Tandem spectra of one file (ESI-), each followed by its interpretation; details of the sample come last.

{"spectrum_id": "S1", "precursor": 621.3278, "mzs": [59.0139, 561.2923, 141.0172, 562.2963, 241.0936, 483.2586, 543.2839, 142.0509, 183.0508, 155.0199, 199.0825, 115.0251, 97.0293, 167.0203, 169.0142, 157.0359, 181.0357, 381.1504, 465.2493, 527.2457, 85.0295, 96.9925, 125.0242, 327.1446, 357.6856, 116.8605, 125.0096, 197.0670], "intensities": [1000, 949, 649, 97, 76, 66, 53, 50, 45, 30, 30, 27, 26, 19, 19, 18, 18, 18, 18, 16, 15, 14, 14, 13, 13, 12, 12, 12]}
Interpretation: C33H49O11-; most likely C32H48O9 as [M+HCOO]-. No structure assigned. Some main peaks are unassigned, so the spectrum may be mixed. Energy setting: 27.5.

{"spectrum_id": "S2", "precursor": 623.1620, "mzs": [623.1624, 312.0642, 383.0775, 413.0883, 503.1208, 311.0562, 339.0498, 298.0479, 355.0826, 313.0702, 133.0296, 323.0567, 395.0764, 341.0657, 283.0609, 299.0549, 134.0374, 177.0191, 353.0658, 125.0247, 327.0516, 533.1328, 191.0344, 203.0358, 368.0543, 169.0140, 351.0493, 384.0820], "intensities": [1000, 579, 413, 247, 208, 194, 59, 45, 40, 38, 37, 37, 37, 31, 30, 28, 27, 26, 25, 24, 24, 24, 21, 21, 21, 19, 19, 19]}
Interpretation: [M-H]- of C28H32O16; a weak lead is COc1cc(-c2cc(=O)c3c(O)c(C4OC(CO)C(O)C(O)C4O)c(O)c(C4OC(CO)C(O)C(O)C4O)c3o2)ccc1O or something close to it. Confidence 0.51. Energy setting: 27.5.
Peak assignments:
  125.0247 = C6H5O3-
  133.0296 = C8H5O2-
  177.0191 = C9H5O4-
  283.0609 = C16H11O5-
  311.0562 = C17H11O6-
  312.0642 = C17H12O6-•
  323.0567 = C18H11O6-
  327.0516 = C17H11O7-
  341.0657 = C18H13O7-
  353.0658 = C19H13O7-
  355.0826 = C19H15O7-
  383.0775 = C20H15O8-
  395.0764 = C21H15O8-
  413.0883 = C21H17O9-
  503.1208 = C24H23O12-
  533.1328 = C25H25O13- (C3H6O3 lost)
  623.1624 = C28H31O16- (precursor)
Chance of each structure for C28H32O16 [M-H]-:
  3,8-Di-C-glucopyranosyldiosmetin, COc1ccc(-c2oc3c(C4OC(CO)C(O)C(O)C4O)c(O)cc(O)c3c(=O)c2C2OC(CO)C(O)C(O)C2O)cc1O 0.09
  COc1cc(-c2cc(=O)c3c(O)c(C4OC(CO)C(O)C(O)C4O)c(O)c(C4OC(CO)C(O)C(O)C4O)c3o2)ccc1O 0.04
  COc1ccc(-c2cc(=O)c3c(O)c(C4OC(CO)C(O)C(O)C4O)c(O)c(C4OC(CO)C(O)C(O)C4O)c3o2)cc1O 0.03
  not listed 0.84

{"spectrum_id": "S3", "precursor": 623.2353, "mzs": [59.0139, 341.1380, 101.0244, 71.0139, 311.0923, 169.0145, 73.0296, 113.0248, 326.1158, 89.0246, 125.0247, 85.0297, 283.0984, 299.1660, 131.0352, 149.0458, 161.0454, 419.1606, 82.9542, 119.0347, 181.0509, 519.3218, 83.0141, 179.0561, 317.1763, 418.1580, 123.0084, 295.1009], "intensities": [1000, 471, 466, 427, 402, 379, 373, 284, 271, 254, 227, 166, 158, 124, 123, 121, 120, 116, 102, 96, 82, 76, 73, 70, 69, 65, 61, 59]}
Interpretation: Low-mass fragments fit 149.0458 C5H9O5-, 131.0352 C5H7O4-, 125.0247 C6H5O3-, 113.0248 C5H5O3-, 101.0244 C4H5O3-, 89.0246 C3H5O3-, 85.0297 C4H5O2-, 83.0141 C4H3O2-, 73.0296 C3H5O2-, 71.0139 C3H3O2-, 59.0139 C2H3O2-. Often a marker: 113.0248 (hexuronic acid or hexose fragment), 89.0246 (lactate); isomers are possible. No formula scored well. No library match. Energy setting: 27.5.

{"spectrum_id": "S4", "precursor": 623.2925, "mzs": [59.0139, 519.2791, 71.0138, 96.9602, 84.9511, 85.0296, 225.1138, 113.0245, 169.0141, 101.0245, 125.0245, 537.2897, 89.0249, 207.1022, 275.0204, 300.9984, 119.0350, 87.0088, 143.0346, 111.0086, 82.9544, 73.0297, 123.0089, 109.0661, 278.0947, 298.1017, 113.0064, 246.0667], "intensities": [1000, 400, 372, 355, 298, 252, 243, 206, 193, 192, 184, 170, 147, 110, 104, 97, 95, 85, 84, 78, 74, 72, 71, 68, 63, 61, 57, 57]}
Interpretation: Ion formula probably C28H47O15-. Confidence 0.87. Energy setting: 27.5.
Peak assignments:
  59.0139 = C2H3O2-
  71.0138 = C3H3O2-
  73.0297 = C3H5O2-
  85.0296 = C4H5O2-
  87.0088 = C3H3O3-
  89.0249 = C3H5O3-
  101.0245 = C4H5O3-
  109.0661 = C7H9O-
  111.0086 = C5H3O3-
  113.0245 = C5H5O3-
  119.0350 = C4H7O4-
  125.0245 = C6H5O3-
  143.0346 = C6H7O4-
  169.0141 = C7H5O5-
  207.1022 = C12H15O3-
  225.1138 = C12H17O4-
  275.0204 = C13H7O7-

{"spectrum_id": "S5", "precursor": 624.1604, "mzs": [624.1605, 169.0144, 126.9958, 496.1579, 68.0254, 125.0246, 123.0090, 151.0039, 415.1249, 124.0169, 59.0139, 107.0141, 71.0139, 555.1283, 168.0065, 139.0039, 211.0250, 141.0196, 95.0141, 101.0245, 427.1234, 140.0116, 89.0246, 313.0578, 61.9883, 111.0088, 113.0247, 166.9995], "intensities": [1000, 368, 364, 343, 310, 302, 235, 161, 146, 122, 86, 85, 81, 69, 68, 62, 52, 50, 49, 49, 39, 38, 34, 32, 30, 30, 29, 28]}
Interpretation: Low-mass fragments fit 141.0196 C6H5O4-, 125.0246 C6H5O3-, 113.0247 C5H5O3-, 111.0088 C5H3O3-, 101.0245 C4H5O3-, 95.0141 C5H3O2-, 89.0246 C3H5O3-, 71.0139 C3H3O2-, 68.0254 C2H2N3-, 59.0139 C2H3O2-. No formula scored well. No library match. Energy setting: 27.5.

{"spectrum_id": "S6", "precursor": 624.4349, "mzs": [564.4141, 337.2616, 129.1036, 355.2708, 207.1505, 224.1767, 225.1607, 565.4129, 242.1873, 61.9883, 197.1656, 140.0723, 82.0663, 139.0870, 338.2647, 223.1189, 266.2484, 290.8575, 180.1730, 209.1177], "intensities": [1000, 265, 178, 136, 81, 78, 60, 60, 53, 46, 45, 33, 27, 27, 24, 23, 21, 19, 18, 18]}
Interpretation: Mass differences fit C2H4O2 to 564.4141. Low-mass fragments fit 129.1036 C6H13N2O-. Candidate ion formulas, none certain: C32H58N5O7- (score 0.12, explains 88%). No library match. Energy setting: 27.5.

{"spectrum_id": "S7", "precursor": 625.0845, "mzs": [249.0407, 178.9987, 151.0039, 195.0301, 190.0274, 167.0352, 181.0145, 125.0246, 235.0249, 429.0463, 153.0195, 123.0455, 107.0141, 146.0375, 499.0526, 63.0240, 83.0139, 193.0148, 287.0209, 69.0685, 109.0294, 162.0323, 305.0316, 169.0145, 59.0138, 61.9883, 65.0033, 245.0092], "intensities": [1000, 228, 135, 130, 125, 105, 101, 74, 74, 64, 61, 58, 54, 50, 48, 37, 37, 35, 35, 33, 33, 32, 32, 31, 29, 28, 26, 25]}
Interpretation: Ion formula probably C29H21O16-. Confidence 0.58. Energy setting: 27.5.
Peak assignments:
  123.0455 = C7H7O2-
  125.0246 = C6H5O3-
  153.0195 = C7H5O4-
  167.0352 = C8H7O4-
  181.0145 = C8H5O5-
  190.0274 = C10H6O4-•
  195.0301 = C9H7O5-
  235.0249 = C11H7O6-
  249.0407 = C12H9O6-
  429.0463 = C20H13O11-
  499.0526 = C23H15O13-

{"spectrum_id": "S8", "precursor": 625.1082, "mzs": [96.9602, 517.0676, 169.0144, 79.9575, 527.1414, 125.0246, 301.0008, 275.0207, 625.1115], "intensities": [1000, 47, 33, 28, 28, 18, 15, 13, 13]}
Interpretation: Candidate ion formulas, none certain: C23H29O18S- (score 0.14, explains 94%). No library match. Energy setting: 27.5.

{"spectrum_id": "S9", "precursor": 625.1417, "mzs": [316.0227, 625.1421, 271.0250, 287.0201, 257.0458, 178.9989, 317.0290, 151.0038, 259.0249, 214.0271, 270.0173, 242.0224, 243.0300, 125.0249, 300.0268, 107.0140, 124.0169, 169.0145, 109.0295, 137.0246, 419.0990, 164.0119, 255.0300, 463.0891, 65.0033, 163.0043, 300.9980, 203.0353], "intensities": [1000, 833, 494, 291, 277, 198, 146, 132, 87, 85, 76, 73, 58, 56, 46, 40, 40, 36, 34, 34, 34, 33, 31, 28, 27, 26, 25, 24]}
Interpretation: [M-H]- of C27H30O17; a weak lead is myricetin 3-O-[beta-glucosyl-(1->2)-rhamnoside], CC1OC(Oc2c(-c3cc(O)c(O)c(O)c3)oc3cc(O)cc(O)c3c2=O)C(OC2OC(CO)C(O)C(O)C2O)C(O)C1O or something close to it. Likely class: Flavonoids. Confidence 0.53. Energy setting: 27.5.
Peak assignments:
  125.0249 = C6H5O3-
  243.0300 = C13H7O5-
  257.0458 = C14H9O5-
  259.0249 = C13H7O6-
  316.0227 = C15H8O8-•
  625.1421 = C27H29O17- (precursor)
Chance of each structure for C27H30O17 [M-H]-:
  myricetin 3-O-[beta-glucosyl-(1->2)-rhamnoside], CC1OC(Oc2c(-c3cc(O)c(O)c(O)c3)oc3cc(O)cc(O)c3c2=O)C(OC2OC(CO)C(O)C(O)C2O)C(O)C1O 0.23
  myricetin-3-rutinoside, CC1OC(OCC2OC(Oc3c(-c4cc(O)c(O)c(O)c4)oc4cc(O)cc(O)c4c3=O)C(O)C(O)C2O)C(O)C(O)C1O 0.13
  CC1OC(Oc2c(-c3cc(O)c(O)c(O)c3)oc3cc(O)cc(O)c3c2=O)C(O)C(OC2OC(CO)C(O)C(O)C2O)C1O 0.05
  not listed 0.59

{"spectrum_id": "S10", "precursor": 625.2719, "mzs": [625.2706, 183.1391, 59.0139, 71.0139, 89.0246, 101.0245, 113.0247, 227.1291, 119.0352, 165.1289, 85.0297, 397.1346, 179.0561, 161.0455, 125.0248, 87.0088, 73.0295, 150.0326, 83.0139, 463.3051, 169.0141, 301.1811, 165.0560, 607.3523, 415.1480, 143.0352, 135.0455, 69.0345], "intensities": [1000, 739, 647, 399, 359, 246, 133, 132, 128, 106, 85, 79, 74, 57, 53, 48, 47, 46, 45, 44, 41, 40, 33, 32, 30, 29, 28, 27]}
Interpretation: Ion formula probably C27H45O16-. Energy setting: 27.5.
Peak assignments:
  59.0139 = C2H3O2-
  71.0139 = C3H3O2-
  73.0295 = C3H5O2-
  83.0139 = C4H3O2-
  85.0297 = C4H5O2-
  87.0088 = C3H3O3-
  89.0246 = C3H5O3-
  101.0245 = C4H5O3-
  113.0247 = C5H5O3-
  119.0352 = C4H7O4-
  125.0248 = C6H5O3-
  161.0455 = C6H9O5-
  165.0560 = C9H9O3-
  165.1289 = C11H17O-
  169.0141 = C7H5O5-
  179.0561 = C6H11O6-
  183.1391 = C11H19O2-
  227.1291 = C12H19O4-
  301.1811 = C19H25O3-
  397.1346 = C15H25O12-
  625.2706 = C27H45O16- (precursor)

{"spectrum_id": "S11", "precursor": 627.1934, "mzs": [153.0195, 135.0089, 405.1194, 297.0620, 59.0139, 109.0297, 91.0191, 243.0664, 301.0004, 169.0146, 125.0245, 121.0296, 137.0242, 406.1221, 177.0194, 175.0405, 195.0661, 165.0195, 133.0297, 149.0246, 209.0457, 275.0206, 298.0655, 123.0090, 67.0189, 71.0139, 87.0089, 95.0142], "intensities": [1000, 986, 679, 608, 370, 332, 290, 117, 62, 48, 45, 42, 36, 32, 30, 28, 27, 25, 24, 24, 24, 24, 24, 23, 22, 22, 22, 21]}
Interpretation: [M+CH3COO]- of C26H32O14; a weak lead is O=C(OCc1ccccc1)c1c(OC2OC(CO)C(O)C(O)C2O)cccc1OC1OC(CO)C(O)C(O)C1O or something close to it. Confidence 0.52. Energy setting: 27.5.
Peak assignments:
  59.0139 = C2H3O2-
  109.0297 = C6H5O2-
  121.0296 = C7H5O2-
  125.0245 = C6H5O3-
  153.0195 = C7H5O4-
  169.0146 = C7H5O5-
  243.0664 = C14H11O4-
  297.0620 = C13H13O8-
  405.1194 = C20H21O9-
Chance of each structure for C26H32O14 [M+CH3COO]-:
  O=C(OCc1ccccc1)c1c(OC2OC(CO)C(O)C(O)C2O)cccc1OC1OC(CO)C(O)C(O)C1O 0.38
  not listed 0.62

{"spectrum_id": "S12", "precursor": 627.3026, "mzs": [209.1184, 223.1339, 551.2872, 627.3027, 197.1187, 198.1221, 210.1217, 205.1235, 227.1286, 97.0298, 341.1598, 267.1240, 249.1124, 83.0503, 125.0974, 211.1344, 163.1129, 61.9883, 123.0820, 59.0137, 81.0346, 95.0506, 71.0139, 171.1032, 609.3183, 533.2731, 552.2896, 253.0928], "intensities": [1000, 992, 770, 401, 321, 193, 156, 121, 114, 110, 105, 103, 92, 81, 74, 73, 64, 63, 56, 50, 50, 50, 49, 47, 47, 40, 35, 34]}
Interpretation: Low-mass fragments fit 163.1129 C11H15O-, 125.0974 C8H13O-, 123.0820 C8H11O-, 97.0298 C5H5O2-, 83.0503 C5H7O-. No formula scored well. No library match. Energy setting: 27.5.

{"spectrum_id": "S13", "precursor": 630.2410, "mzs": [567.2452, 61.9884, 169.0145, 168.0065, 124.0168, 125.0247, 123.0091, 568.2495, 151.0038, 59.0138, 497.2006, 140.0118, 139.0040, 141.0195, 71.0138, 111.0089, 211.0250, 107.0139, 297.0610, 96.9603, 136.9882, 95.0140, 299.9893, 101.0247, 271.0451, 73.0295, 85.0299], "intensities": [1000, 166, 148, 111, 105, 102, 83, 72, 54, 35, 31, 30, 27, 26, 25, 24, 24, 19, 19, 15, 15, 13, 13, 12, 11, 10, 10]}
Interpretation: Candidate ion formulas, none certain: C28H40NO15- (score 0.89, explains 92%). Assuming C28H40NO15-: fragments: 169.0145 C7H5O5-, 125.0247 C6H5O3-. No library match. Energy setting: 27.5.

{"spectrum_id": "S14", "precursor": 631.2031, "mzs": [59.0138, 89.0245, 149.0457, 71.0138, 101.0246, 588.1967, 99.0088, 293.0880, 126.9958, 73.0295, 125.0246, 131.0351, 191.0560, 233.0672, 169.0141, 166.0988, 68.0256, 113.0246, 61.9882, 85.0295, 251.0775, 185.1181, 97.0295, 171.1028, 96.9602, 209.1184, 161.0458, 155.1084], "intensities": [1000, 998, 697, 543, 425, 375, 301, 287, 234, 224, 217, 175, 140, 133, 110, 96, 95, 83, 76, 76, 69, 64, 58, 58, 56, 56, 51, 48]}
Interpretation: Ion formula probably C31H35O14-. Confidence 0.63. Energy setting: 27.5.
Peak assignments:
  59.0138 = C2H3O2-
  71.0138 = C3H3O2-
  73.0295 = C3H5O2-
  85.0295 = C4H5O2-
  89.0245 = C3H5O3-
  97.0295 = C5H5O2-
  99.0088 = C4H3O3-
  101.0246 = C4H5O3-
  113.0246 = C5H5O3-
  125.0246 = C6H5O3-
  131.0351 = C5H7O4-
  149.0457 = C5H9O5-
  155.1084 = C9H15O2-
  161.0458 = C6H9O5-
  169.0141 = C7H5O5-
  171.1028 = C9H15O3-
  185.1181 = C10H17O3-
  191.0560 = C7H11O6-
  209.1184 = C12H17O3-
  233.0672 = C9H13O7-
  251.0775 = C9H15O8-
  293.0880 = C11H17O9-

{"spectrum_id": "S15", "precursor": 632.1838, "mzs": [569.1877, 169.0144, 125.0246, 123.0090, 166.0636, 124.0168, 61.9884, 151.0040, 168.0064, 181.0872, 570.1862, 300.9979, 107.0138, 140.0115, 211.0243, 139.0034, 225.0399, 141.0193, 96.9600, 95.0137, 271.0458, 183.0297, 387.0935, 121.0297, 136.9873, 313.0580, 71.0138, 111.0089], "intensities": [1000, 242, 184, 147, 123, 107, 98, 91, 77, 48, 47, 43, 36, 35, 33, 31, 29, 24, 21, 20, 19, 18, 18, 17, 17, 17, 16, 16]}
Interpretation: Ion formula probably C26H34NO17-. Energy setting: 27.5.

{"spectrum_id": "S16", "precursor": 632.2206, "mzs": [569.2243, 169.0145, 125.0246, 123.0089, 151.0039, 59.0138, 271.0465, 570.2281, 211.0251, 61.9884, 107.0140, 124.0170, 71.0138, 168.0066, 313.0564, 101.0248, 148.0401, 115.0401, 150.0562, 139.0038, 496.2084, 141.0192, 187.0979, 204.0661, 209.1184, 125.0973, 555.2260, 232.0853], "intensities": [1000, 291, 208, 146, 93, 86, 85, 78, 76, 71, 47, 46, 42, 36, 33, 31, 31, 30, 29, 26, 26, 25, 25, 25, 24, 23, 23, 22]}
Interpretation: Candidate ion formulas, none certain: C27H38NO16- (score 0.86, explains 93%). Assuming C27H38NO16-: peaks explained: 271.0465 C11H11O8-, 211.0251 C9H7O6-, 169.0145 C7H5O5-, 125.0246 C6H5O3-, 71.0138 C3H3O2-, 59.0138 C2H3O2-. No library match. Energy setting: 27.5.

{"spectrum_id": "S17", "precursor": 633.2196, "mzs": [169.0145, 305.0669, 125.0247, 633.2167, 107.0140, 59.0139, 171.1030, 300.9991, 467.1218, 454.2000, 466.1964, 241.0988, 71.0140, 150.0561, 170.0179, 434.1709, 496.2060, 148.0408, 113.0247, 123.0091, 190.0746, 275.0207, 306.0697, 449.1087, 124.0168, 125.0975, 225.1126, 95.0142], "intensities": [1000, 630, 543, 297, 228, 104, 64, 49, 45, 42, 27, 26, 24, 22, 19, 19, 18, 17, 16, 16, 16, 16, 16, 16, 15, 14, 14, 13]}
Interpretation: Ion formula probably C31H37O14-. Confidence 0.60. Energy setting: 27.5.
Peak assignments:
  59.0139 = C2H3O2-
  125.0247 = C6H5O3-
  169.0145 = C7H5O5-
  171.1030 = C9H15O3-
  305.0669 = C15H13O7-
  467.1218 = C21H23O12-
  633.2167 = C31H37O14- (precursor)

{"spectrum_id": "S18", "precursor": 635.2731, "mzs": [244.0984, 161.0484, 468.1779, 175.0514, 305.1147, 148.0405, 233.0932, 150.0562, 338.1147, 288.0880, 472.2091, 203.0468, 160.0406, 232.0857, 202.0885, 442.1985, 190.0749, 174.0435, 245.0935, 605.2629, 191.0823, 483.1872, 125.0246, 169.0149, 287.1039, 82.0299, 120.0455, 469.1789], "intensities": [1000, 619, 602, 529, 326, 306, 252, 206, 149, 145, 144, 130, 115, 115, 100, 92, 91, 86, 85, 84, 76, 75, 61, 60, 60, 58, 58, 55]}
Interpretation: Ion formula probably C33H39N4O9-. Confidence 0.59. Energy setting: 27.5.
Peak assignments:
  82.0299 = C4H4NO-
  120.0455 = C7H6NO-
  125.0246 = C6H5O3-
  148.0405 = C8H6NO2-
  150.0562 = C8H8NO2-
  160.0406 = C9H6NO2-
  161.0484 = C9H7NO2-•
  169.0149 = C7H5O5-
  175.0514 = C9H7N2O2-
  191.0823 = C10H11N2O2-
  202.0885 = C12H12NO2-
  203.0468 = C10H7N2O3-
  232.0857 = C12H12N2O3-•
  233.0932 = C12H13N2O3-
  244.0984 = C14H14NO3-
  245.0935 = C13H13N2O3-
  287.1039 = C15H15N2O4-
  288.0880 = C15H14NO5-
  305.1147 = C15H17N2O5-
  338.1147 = C18H16N3O4-
  442.1985 = C23H28N3O6-
  468.1779 = C24H26N3O7-
  472.2091 = C24H30N3O7-
  483.1872 = C24H27N4O7-
  605.2629 = C32H37N4O8- (CH2O lost)

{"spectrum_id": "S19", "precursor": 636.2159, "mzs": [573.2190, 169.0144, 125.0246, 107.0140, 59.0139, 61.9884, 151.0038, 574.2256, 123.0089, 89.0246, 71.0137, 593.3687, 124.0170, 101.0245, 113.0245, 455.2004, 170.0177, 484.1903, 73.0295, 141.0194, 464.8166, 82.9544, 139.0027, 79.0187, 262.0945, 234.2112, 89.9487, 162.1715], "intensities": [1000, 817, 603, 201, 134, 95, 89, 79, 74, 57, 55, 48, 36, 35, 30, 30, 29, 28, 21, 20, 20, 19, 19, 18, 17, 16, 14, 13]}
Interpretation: Candidate ion formulas, none certain: C26H38NO17- (score 0.53, explains 94%); C37H35NO7P- (score 0.21, explains 94%). Assuming C26H38NO17-: assigned ions: 169.0144 C7H5O5-, 125.0246 C6H5O3-, 89.0246 C3H5O3-, 71.0137 C3H3O2-, 59.0139 C2H3O2-. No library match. Energy setting: 27.5.

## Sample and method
Source given for the study: Stachyurus yunnanensis
Mass spectrometer: Q Exactive
Title: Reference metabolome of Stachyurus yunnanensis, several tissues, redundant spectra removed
